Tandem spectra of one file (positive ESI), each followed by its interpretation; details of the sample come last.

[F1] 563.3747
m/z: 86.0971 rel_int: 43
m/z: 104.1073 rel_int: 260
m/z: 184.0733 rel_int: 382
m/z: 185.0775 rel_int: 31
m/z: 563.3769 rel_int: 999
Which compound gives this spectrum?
Fragments with one fitting formula: 104.1073 C5H14NO+, 86.0971 C5H12N+. Possible markers: 104.1073 (choline). Retention time: 31.4 min.

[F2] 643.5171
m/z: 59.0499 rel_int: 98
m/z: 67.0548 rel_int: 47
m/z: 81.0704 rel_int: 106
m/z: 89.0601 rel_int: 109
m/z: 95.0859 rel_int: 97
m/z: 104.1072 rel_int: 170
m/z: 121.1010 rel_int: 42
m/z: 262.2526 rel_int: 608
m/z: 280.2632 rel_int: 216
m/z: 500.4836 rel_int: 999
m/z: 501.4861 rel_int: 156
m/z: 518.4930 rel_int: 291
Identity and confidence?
[M+H]+ of C36H71N2O5P; a weak lead is CCCCCCCCCC=CCCC=CC(O)C(COP(=O)(O)CCN)NC(=O)CCCCCCCCCCCCCCC or something close to it. Class: Sphingolipids. (p = 0.52). Retention time: 30.6 min.
Candidates for C36H71N2O5P [M+H]+, with the chance of each: CCCCCCCCCC=CCCC=CC(O)C(COP(=O)(O)CCN)NC(=O)CCCCCCCCCCCCCCC (0.37) | other (0.63)
Assigned peaks: 59.0499 C3H7O+ | 67.0548 C5H7+ | 81.0704 C6H9+ | 95.0859 C7H11+ | 104.1072 C5H14NO+ | 121.1010 C9H13+ | 262.2526 C18H32N+ | 280.2632 C18H34NO+ | 500.4836 C34H62NO+ | 518.4930 C34H64NO2+

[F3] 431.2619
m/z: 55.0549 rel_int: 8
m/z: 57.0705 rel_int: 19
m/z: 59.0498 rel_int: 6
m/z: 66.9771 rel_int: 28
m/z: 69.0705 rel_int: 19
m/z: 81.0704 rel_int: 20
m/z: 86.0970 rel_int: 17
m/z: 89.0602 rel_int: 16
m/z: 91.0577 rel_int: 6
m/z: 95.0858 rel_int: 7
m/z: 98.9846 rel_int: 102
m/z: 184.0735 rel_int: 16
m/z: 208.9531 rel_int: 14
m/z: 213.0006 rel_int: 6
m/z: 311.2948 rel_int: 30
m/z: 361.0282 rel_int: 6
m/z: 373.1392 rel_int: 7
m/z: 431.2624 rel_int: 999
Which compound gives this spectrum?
Fragments with one fitting formula: 95.0858 C7H11+, 89.0602 C4H9O2+, 86.0970 C5H12N+, 81.0704 C6H9+, 69.0705 C5H9+, 59.0498 C3H7O+, 57.0705 C4H9+, 55.0549 C4H7+. Possible markers: 89.0602 (polyethylene glycol unit). Retention time: 30.6 min.

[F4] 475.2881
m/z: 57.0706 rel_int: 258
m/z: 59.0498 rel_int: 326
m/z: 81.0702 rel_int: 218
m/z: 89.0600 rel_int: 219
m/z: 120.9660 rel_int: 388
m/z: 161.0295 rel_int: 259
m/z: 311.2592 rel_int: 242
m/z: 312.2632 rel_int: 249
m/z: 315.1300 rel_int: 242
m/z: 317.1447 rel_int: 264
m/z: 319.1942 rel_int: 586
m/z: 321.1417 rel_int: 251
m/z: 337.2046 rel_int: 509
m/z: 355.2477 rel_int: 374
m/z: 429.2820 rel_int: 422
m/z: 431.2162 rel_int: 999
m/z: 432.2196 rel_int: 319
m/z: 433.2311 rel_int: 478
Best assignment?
Fragments with one fitting formula: 89.0600 C4H9O2+, 81.0702 C6H9+, 59.0498 C3H7O+, 57.0706 C4H9+. Possible markers: 89.0600 (polyethylene glycol unit). Retention time: 30.9 min.

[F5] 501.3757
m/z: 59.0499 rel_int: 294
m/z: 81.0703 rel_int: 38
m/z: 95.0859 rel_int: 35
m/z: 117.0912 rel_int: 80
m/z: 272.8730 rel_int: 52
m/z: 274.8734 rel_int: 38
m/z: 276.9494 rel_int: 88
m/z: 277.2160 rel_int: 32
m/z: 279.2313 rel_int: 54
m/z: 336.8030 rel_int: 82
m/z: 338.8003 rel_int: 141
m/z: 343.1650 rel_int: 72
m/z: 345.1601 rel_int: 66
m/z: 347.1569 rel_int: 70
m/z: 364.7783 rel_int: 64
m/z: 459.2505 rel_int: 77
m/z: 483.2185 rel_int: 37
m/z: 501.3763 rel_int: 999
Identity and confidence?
Ion formula probably C26H54NaO7+. This ion alone may not settle the call. Retention time: 31.1 min.

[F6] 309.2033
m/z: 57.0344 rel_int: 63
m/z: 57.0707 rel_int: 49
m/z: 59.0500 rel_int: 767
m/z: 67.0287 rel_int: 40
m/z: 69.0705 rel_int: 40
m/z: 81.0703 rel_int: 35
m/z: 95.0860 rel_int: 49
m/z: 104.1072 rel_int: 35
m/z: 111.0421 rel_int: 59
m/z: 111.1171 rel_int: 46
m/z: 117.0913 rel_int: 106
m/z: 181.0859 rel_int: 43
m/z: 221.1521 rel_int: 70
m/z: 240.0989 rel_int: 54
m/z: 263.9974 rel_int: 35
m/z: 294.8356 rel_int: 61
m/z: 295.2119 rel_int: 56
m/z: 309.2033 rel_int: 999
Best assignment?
C16H30NaO4+; most likely C16H30O4 as [M+Na]+. No structure assigned. (p = 0.80). Retention time: 31.2 min.
Candidates for C16H30O4 [M+Na]+, with the chance of each: 3-butanoyloxydodecanoic acid, CCCCCCCCCC(CC(=O)O)OC(=O)CCC (0.15) | CCCCCCCCCCC(OC(=O)CCC)C(=O)O (in silico) (0.03) | other (0.82)
Assigned peaks: 57.0344 C3H5O+ | 57.0707 C4H9+ | 59.0500 C3H7O+ | 69.0705 C5H9+ | 81.0703 C6H9+ | 95.0860 C7H11+ | 111.0421 C4H8NaO2+ | 111.1171 C8H15+ | 117.0913 C6H13O2+ | 221.1521 C12H22NaO2+ loss of C4H8O2 | 309.2033 precursor

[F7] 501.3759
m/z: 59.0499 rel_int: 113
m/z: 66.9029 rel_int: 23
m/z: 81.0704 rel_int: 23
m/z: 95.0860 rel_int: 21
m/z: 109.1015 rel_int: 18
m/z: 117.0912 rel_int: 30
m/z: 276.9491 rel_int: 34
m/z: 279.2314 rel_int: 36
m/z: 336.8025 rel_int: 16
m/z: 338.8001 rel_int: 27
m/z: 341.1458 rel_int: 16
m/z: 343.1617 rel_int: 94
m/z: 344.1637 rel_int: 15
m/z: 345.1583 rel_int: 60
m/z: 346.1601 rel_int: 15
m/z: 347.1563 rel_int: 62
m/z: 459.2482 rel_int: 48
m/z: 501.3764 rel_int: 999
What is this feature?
Ion formula probably C26H54NaO7+. This ion alone may not settle the call. Retention time: 30.2 min.

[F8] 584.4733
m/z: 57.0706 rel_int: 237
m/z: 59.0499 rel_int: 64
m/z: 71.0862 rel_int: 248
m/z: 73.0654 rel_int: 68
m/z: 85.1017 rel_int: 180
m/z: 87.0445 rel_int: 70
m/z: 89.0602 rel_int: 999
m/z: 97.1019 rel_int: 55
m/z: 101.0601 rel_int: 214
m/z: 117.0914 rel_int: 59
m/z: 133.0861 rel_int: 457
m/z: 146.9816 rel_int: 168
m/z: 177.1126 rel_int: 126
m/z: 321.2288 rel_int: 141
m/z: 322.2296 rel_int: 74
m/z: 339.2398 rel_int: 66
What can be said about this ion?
[M+NH4]+ of C30H62O9; a weak lead is CCCCCCCCCCCCCCOCCOCCOCCOCCOCCOCCOCCOCCO or something close to it. Class: Organooxygen compounds. (p = 0.58). Retention time: 30.4 min.
Candidates for C30H62O9 [M+NH4]+, with the chance of each: CCCCCCCCCCCCCCOCCOCCOCCOCCOCCOCCOCCOCCO (0.58) | other (0.42)
Assigned peaks: 57.0706 C4H9+ | 59.0499 C3H7O+ | 71.0862 C5H11+ | 73.0654 C4H9O+ | 85.1017 C6H13+ | 87.0445 C4H7O2+ | 89.0602 C4H9O2+ | 97.1019 C7H13+ | 101.0601 C5H9O2+ | 117.0914 C6H13O2+ | 133.0861 C6H13O3+ | 177.1126 C8H17O4+ | 321.2288 C16H33O6+ | 339.2398 C16H35O7+

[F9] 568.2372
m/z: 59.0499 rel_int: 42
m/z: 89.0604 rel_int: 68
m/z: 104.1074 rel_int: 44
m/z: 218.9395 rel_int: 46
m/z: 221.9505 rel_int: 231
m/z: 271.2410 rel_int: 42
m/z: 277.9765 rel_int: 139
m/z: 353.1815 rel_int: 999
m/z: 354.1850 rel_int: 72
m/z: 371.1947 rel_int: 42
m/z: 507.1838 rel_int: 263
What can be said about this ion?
Candidate ion formulas, none certain: C25H39NNaO12+ (score 0.12, explains 95%). Fragments with one fitting formula: 89.0604 C4H9O2+. Retention time: 31.3 min.

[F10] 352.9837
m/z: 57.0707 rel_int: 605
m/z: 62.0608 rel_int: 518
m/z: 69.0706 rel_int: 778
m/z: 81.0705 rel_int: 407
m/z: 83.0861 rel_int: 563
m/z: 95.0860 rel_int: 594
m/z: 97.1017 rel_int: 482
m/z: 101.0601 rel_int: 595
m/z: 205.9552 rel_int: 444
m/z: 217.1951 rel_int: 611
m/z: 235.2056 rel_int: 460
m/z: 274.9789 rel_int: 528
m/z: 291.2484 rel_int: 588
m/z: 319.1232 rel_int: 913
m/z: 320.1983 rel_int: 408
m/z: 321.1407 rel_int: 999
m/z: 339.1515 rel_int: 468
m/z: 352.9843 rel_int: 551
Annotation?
Fragments with one fitting formula: 101.0601 C5H9O2+, 97.1017 C7H13+, 95.0860 C7H11+, 83.0861 C6H11+, 81.0705 C6H9+, 69.0706 C5H9+, 62.0608 C2H8NO+. Retention time: 30.4 min.

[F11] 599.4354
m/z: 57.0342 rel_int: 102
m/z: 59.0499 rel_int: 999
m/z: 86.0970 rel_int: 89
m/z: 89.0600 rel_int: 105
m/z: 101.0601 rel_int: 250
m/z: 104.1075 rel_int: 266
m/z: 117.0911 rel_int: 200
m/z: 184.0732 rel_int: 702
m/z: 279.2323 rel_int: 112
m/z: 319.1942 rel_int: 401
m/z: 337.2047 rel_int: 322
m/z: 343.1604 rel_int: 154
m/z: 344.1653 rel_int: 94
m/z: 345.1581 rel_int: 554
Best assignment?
Fragments with one fitting formula: 117.0911 C6H13O2+, 104.1075 C5H14NO+, 101.0601 C5H9O2+, 89.0600 C4H9O2+, 86.0970 C5H12N+, 59.0499 C3H7O+, 57.0342 C3H5O+. Possible markers: 104.1075 (choline). Retention time: 30.5 min.

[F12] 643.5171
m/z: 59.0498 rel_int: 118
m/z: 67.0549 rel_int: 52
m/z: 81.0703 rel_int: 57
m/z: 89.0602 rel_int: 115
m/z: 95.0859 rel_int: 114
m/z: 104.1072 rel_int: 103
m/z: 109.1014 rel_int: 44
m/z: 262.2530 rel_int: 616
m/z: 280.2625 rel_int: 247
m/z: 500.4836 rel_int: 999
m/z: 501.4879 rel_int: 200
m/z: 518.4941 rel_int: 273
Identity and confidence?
[M+H]+ of C36H71N2O5P; a weak lead is CCCCCCCCCC=CCCC=CC(O)C(COP(=O)(O)CCN)NC(=O)CCCCCCCCCCCCCCC or something close to it. (p = 0.52). Retention time: 31.1 min.
Candidates for C36H71N2O5P [M+H]+, with the chance of each: CCCCCCCCCC=CCCC=CC(O)C(COP(=O)(O)CCN)NC(=O)CCCCCCCCCCCCCCC (0.37) | other (0.63)
Assigned peaks: 59.0498 C3H7O+ | 67.0549 C5H7+ | 81.0703 C6H9+ | 95.0859 C7H11+ | 104.1072 C5H14NO+ | 109.1014 C8H13+ | 262.2530 C18H32N+ | 500.4836 C34H62NO+ | 518.4941 C34H64NO2+

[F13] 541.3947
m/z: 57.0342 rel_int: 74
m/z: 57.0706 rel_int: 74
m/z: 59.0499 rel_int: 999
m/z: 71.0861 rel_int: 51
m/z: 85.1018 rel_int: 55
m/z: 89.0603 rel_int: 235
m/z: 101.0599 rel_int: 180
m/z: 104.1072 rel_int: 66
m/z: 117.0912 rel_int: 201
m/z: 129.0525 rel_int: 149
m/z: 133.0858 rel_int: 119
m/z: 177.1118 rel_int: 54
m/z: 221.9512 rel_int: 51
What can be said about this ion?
Likely PPG (9), CC(O)COC(C)COC(C)COC(C)COC(C)COC(C)COC(C)COC(C)COC(C)CO or a close isomer (C27H56O10, [M+H]+). (p = 0.76). Retention time: 31.2 min.
Candidates for C27H56O10 [M+H]+, with the chance of each: PPG (9), CC(O)COC(C)COC(C)COC(C)COC(C)COC(C)COC(C)COC(C)COC(C)CO (0.49) | other (0.51)
Assigned peaks: 57.0342 C3H5O+ | 57.0706 C4H9+ | 59.0499 C3H7O+ | 71.0861 C5H11+ | 85.1018 C6H13+ | 89.0603 C4H9O2+ | 101.0599 C5H9O2+ | 117.0912 C6H13O2+ | 133.0858 C6H13O3+ | 177.1118 C8H17O4+

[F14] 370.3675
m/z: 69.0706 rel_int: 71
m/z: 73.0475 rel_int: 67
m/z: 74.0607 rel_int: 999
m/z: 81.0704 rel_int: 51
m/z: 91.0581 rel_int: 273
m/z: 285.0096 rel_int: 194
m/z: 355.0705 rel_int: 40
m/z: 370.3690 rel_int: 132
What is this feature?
C23H48NO2+; most likely C23H47NO2 as [M+H]+. No structure assigned. (p = 0.79). Retention time: 30.4 min.
Candidates for C23H47NO2 [M+H]+, with the chance of each: 1-hydroxy-2,2,6,6-tetramethyl-4-tetradecoxypiperidine, CCCCCCCCCCCCCCOC1CC(C)(C)N(O)C(C)(C)C1 (0.12) | other (0.88)
Assigned peaks: 69.0706 C5H9+ | 74.0607 C3H8NO+ | 81.0704 C6H9+ | 370.3690 precursor

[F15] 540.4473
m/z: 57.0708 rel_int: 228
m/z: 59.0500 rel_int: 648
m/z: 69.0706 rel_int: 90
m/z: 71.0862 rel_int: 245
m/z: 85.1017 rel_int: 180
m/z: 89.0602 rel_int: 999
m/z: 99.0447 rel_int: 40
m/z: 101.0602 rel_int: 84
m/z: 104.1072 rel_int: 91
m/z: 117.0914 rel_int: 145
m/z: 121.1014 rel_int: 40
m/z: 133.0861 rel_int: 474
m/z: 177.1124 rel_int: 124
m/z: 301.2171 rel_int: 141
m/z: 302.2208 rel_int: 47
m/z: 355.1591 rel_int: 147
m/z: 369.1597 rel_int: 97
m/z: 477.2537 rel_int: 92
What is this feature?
[M+NH4]+ of C28H58O8; a weak lead is CCCCCCCCCCCCCCOCCOCCOCCOCCOCCOCCOCCO or something close to it. Class: Organooxygen compounds. (p = 0.52). Retention time: 30.4 min.
Candidates for C28H58O8 [M+NH4]+, with the chance of each: CCCCCCCCCCCCCCOCCOCCOCCOCCOCCOCCOCCO (0.29) | CCCCCCCCCCCCOCC(C)OCC(C)OCCOCCOCCOCCOCCO (0.17) | CCCCCCCCCCCCCOCC(C)OCCOCCOCCOCCOCCOCCO (0.10) | other (0.44)
Assigned peaks: 57.0708 C4H9+ | 59.0500 C3H7O+ | 69.0706 C5H9+ | 71.0862 C5H11+ | 85.1017 C6H13+ | 99.0447 C5H7O2+ | 101.0602 C5H9O2+ | 117.0914 C6H13O2+ | 121.1014 C9H13+

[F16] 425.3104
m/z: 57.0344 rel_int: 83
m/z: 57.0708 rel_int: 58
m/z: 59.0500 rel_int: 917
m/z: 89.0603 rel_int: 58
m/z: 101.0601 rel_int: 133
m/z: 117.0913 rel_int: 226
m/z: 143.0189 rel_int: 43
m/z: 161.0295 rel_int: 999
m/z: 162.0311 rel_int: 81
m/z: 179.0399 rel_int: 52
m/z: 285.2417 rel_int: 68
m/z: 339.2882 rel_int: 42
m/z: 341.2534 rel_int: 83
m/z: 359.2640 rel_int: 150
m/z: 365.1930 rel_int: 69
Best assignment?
Ion formula C21H45O8+; adduct and structure open. Class: Organooxygen compounds. (p = 0.99). Retention time: 31.4 min.
Assigned peaks: 57.0344 C3H5O+ | 57.0708 C4H9+ | 59.0500 C3H7O+ | 89.0603 C4H9O2+ | 101.0601 C5H9O2+ | 117.0913 C6H13O2+ | 143.0189 C2H7O7+

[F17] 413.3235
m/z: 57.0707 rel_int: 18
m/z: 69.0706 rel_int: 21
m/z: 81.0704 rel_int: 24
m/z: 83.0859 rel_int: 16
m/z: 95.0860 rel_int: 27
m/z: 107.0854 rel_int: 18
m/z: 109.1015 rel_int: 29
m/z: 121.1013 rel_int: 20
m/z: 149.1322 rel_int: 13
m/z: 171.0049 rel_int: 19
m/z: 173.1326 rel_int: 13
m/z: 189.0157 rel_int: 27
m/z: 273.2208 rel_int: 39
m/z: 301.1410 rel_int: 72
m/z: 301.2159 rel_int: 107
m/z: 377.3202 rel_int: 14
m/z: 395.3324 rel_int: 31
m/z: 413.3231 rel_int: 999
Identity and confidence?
Fragments with one fitting formula: 173.1326 C13H17+, 149.1322 C11H17+, 121.1013 C9H13+, 109.1015 C8H13+, 107.0854 C8H11+, 95.0860 C7H11+, 83.0859 C6H11+, 81.0704 C6H9+, 69.0706 C5H9+, 57.0707 C4H9+. Retention time: 30.3 min.

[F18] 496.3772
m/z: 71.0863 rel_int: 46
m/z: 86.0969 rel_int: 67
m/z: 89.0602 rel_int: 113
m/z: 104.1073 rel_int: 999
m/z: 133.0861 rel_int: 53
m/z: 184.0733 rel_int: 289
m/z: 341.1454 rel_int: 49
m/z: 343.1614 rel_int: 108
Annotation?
A weak lead: LPC O-17:0, C25H54NO6P, [M+H]+. (p = 0.61). Retention time: 31.1 min.
Assigned peaks: 71.0863 C5H11+ | 86.0969 C5H12N+ | 104.1073 C5H14NO+ | 184.0733 C5H15NO4P+

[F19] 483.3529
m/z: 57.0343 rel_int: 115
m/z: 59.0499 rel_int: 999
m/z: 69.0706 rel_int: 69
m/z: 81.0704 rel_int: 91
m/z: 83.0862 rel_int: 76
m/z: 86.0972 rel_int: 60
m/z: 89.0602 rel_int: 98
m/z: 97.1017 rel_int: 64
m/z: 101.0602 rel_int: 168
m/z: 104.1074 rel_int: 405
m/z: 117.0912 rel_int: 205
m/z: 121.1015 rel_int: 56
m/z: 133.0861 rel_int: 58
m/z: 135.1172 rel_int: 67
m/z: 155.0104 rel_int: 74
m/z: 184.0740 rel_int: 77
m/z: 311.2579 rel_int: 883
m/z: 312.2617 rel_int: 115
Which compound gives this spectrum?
Likely PPG (8), CC(O)COC(C)COC(C)COC(C)COC(C)COC(C)COC(C)COC(C)CO or a close isomer (C24H50O9, [M+H]+). Class: Organooxygen compounds. (p = 0.79). Retention time: 30.7 min.
Candidates for C24H50O9 [M+H]+, with the chance of each: PPG (8), CC(O)COC(C)COC(C)COC(C)COC(C)COC(C)COC(C)COC(C)CO (0.21) | CC(O)COC(C)COC(C)COC(C)COCC(C)OCC(C)OCC(C)OCC(C)O (0.13) | other (0.66)
Assigned peaks: 57.0343 C3H5O+ | 59.0499 C3H7O+ | 69.0706 C5H9+ | 81.0704 C6H9+ | 83.0862 C6H11+ | 89.0602 C4H9O2+ | 97.1017 C7H13+ | 101.0602 C5H9O2+ | 117.0912 C6H13O2+ | 121.1015 C9H13+ | 133.0861 C6H13O3+ | 135.1172 C10H15+

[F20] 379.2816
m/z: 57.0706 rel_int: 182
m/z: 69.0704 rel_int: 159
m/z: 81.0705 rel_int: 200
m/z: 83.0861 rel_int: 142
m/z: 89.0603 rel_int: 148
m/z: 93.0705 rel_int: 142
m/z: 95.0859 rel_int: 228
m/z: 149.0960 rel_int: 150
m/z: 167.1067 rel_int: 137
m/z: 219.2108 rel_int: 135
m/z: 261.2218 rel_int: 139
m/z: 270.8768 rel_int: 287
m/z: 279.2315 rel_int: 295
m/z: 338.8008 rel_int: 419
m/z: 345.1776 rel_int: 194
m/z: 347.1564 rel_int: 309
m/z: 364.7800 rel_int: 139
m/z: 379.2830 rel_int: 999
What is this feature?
Ion formula probably C21H40NaO4+. A better scan would help confirm this. (p = 0.88). Retention time: 31.2 min.
Assigned peaks: 57.0706 C4H9+ | 69.0704 C5H9+ | 81.0705 C6H9+ | 83.0861 C6H11+ | 93.0705 C7H9+ | 95.0859 C7H11+ | 149.0960 C10H13O+ | 167.1067 C10H15O2+ | 219.2108 C16H27+ | 261.2218 C18H29O+ | 279.2315 C18H31O2+ | 379.2830 precursor

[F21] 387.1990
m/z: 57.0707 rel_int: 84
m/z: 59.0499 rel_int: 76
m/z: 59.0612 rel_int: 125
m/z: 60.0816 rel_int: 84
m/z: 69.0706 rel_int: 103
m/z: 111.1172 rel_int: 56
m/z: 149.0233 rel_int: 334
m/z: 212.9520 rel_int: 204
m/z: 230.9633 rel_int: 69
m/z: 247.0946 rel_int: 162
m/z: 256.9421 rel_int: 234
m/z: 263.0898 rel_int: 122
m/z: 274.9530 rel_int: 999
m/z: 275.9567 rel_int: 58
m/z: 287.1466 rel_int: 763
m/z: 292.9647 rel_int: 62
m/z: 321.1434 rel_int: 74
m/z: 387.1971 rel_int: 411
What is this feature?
Fragments with one fitting formula: 111.1172 C8H15+, 69.0706 C5H9+, 60.0816 C3H10N+, 59.0499 C3H7O+, 57.0707 C4H9+. Retention time: 30.8 min.

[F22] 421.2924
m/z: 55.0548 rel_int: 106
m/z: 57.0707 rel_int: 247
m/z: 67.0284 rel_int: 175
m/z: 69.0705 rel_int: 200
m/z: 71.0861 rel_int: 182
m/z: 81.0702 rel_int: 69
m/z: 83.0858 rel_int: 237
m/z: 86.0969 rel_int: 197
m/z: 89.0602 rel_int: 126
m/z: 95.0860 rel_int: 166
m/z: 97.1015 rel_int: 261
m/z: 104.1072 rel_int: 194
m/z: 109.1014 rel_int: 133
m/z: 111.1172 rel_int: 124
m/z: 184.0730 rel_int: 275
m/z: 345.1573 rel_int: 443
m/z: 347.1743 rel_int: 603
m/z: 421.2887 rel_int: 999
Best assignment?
Fragments with one fitting formula: 111.1172 C8H15+, 109.1014 C8H13+, 104.1072 C5H14NO+, 97.1015 C7H13+, 95.0860 C7H11+, 89.0602 C4H9O2+, 86.0969 C5H12N+, 83.0858 C6H11+, 81.0702 C6H9+, 71.0861 C5H11+, 69.0705 C5H9+, 57.0707 C4H9+, 55.0548 C4H7+. Possible markers: 104.1072 (choline), 89.0602 (polyethylene glycol unit). Retention time: 31.0 min.

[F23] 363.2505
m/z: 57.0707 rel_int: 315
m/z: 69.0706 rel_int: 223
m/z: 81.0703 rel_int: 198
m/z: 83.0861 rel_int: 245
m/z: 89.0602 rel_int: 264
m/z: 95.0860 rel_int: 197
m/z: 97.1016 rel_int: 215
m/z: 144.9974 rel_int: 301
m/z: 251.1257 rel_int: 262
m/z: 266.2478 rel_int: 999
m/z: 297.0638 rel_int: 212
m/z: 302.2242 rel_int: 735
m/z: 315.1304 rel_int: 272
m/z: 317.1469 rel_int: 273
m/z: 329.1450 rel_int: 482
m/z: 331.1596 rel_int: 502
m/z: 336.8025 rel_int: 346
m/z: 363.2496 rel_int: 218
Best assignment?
C20H36NaO4+; most likely C20H36O4 as [M+Na]+. No structure assigned. Retention time: 30.5 min.

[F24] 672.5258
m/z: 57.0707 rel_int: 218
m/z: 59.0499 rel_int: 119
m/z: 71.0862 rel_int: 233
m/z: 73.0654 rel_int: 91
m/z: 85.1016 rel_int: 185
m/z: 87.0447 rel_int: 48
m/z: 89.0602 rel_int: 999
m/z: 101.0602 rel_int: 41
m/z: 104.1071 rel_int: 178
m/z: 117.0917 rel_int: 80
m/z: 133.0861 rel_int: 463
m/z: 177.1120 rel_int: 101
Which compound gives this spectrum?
[M+NH4]+ of C34H70O11; a weak lead is CCCCCCCCCCCCCCOCCOCCOCCOCCOCCOCCOCCOCCOCCOCCO or something close to it. (p = 0.59). Retention time: 30.6 min.
Candidates for C34H70O11 [M+NH4]+, with the chance of each: CCCCCCCCCCCCCCOCCOCCOCCOCCOCCOCCOCCOCCOCCOCCO (0.59) | other (0.41)
Assigned peaks: 57.0707 C4H9+ | 59.0499 C3H7O+ | 71.0862 C5H11+ | 73.0654 C4H9O+ | 85.1016 C6H13+ | 87.0447 C4H7O2+ | 89.0602 C4H9O2+ | 101.0602 C5H9O2+ | 117.0917 C6H13O2+ | 133.0861 C6H13O3+ | 177.1120 C8H17O4+

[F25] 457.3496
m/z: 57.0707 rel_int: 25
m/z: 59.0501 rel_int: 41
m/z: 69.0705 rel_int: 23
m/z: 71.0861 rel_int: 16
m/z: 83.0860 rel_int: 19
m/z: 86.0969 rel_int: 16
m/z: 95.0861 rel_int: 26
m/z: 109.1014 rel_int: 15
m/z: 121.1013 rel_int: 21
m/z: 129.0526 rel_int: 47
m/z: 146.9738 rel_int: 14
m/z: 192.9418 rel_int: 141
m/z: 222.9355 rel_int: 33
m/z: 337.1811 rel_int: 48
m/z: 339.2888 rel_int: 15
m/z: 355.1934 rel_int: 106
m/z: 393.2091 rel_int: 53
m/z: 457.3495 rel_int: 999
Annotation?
Fragments with one fitting formula: 121.1013 C9H13+, 109.1014 C8H13+, 95.0861 C7H11+, 86.0969 C5H12N+, 83.0860 C6H11+, 71.0861 C5H11+, 69.0705 C5H9+, 57.0707 C4H9+. Retention time: 31.3 min.

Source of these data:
Organism: Bathymodiolus azoricus
Acquired on: Q Exactive
Preparation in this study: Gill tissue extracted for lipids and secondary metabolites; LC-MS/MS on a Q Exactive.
This injection: material: gill tissue
Study: Bathymodiolus comp
Keywords: metabolomics
